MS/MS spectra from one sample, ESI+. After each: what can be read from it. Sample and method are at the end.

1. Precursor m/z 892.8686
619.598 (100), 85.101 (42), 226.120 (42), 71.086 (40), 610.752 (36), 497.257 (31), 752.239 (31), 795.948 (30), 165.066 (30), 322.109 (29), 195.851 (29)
Ion formula probably C57H114NO5+.

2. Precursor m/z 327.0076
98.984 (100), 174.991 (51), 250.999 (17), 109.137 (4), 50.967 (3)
Ion formula probably C9H19Cl3O4P+. (p = 0.80).
Candidates for C9H18Cl3O4P [M+H]+, with the chance of each: Tris(2-chloropropyl) phosphate, CC(Cl)COP(=O)(OCC(C)Cl)OCC(C)Cl (39%); Tris(1-chloro-2-propyl)phosphate, CC(CCl)OP(=O)(OC(C)CCl)OC(C)CCl (17%); bis(1-chloropropan-2-yl) 2-chloropropyl phosphate, CC(Cl)COP(=O)(OC(C)CCl)OC(C)CCl (6%); 1-chloropropan-2-yl bis(2-chloropropyl) phosphate, CC(Cl)COP(=O)(OCC(C)Cl)OC(C)CCl (4%); Tris(3-chloropropyl) phosphate, O=P(OCCCCl)(OCCCCl)OCCCCl (4%); other (30%)

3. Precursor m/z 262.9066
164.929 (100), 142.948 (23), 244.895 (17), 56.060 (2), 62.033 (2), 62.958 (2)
Reads as inorganic or metal-containing ion. (p = 0.80).

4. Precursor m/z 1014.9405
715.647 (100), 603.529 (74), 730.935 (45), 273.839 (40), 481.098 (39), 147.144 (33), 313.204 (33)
Ion formula probably C65H124NO6+.

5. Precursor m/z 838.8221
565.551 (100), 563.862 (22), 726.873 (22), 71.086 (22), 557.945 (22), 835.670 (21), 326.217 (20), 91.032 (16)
Ion formula probably C53H108NO5+.

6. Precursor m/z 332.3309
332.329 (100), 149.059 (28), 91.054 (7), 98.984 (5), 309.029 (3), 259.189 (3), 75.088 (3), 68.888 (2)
Ion formula probably C23H42N+.

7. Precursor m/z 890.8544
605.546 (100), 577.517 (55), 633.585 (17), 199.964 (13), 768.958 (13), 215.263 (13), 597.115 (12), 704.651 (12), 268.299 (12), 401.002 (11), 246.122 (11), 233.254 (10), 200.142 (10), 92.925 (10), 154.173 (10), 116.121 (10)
Ion formula probably C57H112NO5+.

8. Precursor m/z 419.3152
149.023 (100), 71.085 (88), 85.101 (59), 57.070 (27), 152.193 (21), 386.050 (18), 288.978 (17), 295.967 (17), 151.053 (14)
Candidate ion formulas, none certain: C26H43O4+ (68% of fragment height). Top candidate: [M+H]+ of C26H42O4. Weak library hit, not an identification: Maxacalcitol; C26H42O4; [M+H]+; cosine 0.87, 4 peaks.

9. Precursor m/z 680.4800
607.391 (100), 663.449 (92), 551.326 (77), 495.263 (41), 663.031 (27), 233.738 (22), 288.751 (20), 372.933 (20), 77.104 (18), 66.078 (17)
Ion formula probably C42H67NO4P+. (p = 0.65).
Candidates for C42H63O4P [M+NH4]+, with the chance of each: Tris(2,4-di-tert-butylphenyl)phosphate, CC(C)(C)c1ccc(OP(=O)(Oc2ccc(C(C)(C)C)cc2C(C)(C)C)Oc2ccc(C(C)(C)C)cc2C(C)(C)C)c(C(C)(C)C)c1 (30%); other (70%)

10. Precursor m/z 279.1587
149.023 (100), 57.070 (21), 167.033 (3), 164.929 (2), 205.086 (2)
[M+H]+ of C16H22O4; a weak lead is Dibutyl phthalate, CCCCOC(=O)c1ccccc1C(=O)OCCCC or something close to it. (p = 0.52).
Candidates for C16H22O4 [M+H]+, with the chance of each: Dibutyl phthalate, CCCCOC(=O)c1ccccc1C(=O)OCCCC (52%); Diisobutyl phthalate, CC(C)COC(=O)c1ccccc1C(=O)OCC(C)C (15%); other (33%)

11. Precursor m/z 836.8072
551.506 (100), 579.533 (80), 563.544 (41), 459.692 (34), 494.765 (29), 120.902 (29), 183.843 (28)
Ion formula C53H106NO5+; adduct and structure open.

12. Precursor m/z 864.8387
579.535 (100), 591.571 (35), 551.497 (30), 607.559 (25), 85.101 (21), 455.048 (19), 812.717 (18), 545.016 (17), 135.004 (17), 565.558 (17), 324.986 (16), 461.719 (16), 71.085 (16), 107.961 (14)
Ion formula probably C55H110NO5+.

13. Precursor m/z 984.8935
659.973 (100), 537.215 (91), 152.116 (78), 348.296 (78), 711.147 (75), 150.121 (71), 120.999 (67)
Ion formula probably C63H118NO6+. Much of the strong signal is not assigned to this ion.

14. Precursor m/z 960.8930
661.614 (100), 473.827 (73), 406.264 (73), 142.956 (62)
Likely formula C61H114O6 ([M+NH4]+, ion C61H118NO6+).

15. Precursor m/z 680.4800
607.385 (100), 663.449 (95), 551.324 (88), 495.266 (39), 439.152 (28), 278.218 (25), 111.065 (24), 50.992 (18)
Ion formula probably C42H67NO4P+. This scan alone may not settle the call. (p = 0.70).

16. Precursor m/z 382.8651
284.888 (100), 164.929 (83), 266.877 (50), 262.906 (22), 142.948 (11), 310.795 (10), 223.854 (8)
Reads as inorganic or metal-containing ion. (p = 0.80).

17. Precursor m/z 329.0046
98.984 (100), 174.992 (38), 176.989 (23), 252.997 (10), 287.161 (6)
Ion formula probably C9H19Cl3O4P+. The selected precursor is its M+2 isotope peak. (p = 0.77).

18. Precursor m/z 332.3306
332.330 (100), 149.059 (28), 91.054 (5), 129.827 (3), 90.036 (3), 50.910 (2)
Ion formula probably C23H42N+. This scan alone may not settle the call.

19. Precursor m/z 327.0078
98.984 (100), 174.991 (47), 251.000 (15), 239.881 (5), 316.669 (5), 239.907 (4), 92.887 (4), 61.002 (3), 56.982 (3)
Ion formula probably C9H19Cl3O4P+. (p = 0.80).
Candidates for C9H18Cl3O4P [M+H]+, with the chance of each: Tris(2-chloropropyl) phosphate, CC(Cl)COP(=O)(OCC(C)Cl)OCC(C)Cl (38%); Tris(1-chloro-2-propyl)phosphate, CC(CCl)OP(=O)(OC(C)CCl)OC(C)CCl (17%); bis(1-chloropropan-2-yl) 2-chloropropyl phosphate, CC(Cl)COP(=O)(OC(C)CCl)OC(C)CCl (6%); 1-chloropropan-2-yl bis(2-chloropropyl) phosphate, CC(Cl)COP(=O)(OCC(C)Cl)OC(C)CCl (4%); Tris(3-chloropropyl) phosphate, O=P(OCCCCl)(OCCCCl)OCCCCl (4%); other (31%)

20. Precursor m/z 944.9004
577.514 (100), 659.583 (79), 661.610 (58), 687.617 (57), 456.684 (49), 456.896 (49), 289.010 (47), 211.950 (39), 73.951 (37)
Ion formula probably C61H118NO5+. This scan alone may not settle the call.

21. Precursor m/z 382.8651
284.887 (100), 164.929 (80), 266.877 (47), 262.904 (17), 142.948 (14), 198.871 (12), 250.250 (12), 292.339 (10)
Reads as inorganic or metal-containing ion. (p = 0.80).

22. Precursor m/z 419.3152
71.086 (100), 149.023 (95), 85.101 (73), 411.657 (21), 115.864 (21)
[M+H]+ of C26H42O4; a weak lead is Maxacalcitol, C=C1C(=CC=C2CCCC3(C)C2CCC3C(C)OCCC(C)(C)O)CC(O)CC1O or something close to it. (p = 0.52).
Candidates for C26H42O4 [M+H]+, with the chance of each: Maxacalcitol, C=C1C(=CC=C2CCCC3(C)C2CCC3C(C)OCCC(C)(C)O)CC(O)CC1O (48%); Diisononyl phthalate, CC(C)CCCCCCOC(=O)c1ccccc1C(=O)OCCCCCCC(C)C (16%); Bis(3,5,5-trimethylhexyl) phthalate, CC(CCOC(=O)c1ccccc1C(=O)OCCC(C)CC(C)(C)C)CC(C)(C)C (5%); other (31%)

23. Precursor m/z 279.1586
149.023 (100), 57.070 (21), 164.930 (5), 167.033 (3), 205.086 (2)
[M+H]+ of C16H22O4; a weak lead is Dibutyl phthalate, CCCCOC(=O)c1ccccc1C(=O)OCCCC or something close to it. (p = 0.52).
Candidates for C16H22O4 [M+H]+, with the chance of each: Dibutyl phthalate, CCCCOC(=O)c1ccccc1C(=O)OCCCC (52%); Diisobutyl phthalate, CC(C)COC(=O)c1ccccc1C(=O)OCC(C)C (15%); other (33%)

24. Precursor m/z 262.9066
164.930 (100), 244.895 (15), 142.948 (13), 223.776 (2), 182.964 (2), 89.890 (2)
Reads as inorganic or metal-containing ion. (p = 0.80).

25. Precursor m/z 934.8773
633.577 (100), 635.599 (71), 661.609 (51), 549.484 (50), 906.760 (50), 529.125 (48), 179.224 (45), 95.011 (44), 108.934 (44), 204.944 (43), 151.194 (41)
Likely formula C59H112O6 ([M+NH4]+, ion C59H116NO6+). Much of the strong signal is not assigned to this ion.

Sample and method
Organism: Homo sapiens
Acquired on: Thermo Q Exactive Orbitrap
Study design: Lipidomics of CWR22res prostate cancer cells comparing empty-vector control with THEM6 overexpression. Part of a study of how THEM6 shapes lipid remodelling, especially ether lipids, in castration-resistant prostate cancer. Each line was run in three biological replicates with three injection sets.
Sample: extract: butanol-methanol 1:1; material: prostate cancer cells; strain: CWR22res; genotype: empty vector control; chromatography: Reversed phase; Acquity CSH C18 (100 x 2.1mm, 1.7um)
Study: THEM6-mediated lipid remodelling sustains stress resistance in cancer (Part 3)
Repository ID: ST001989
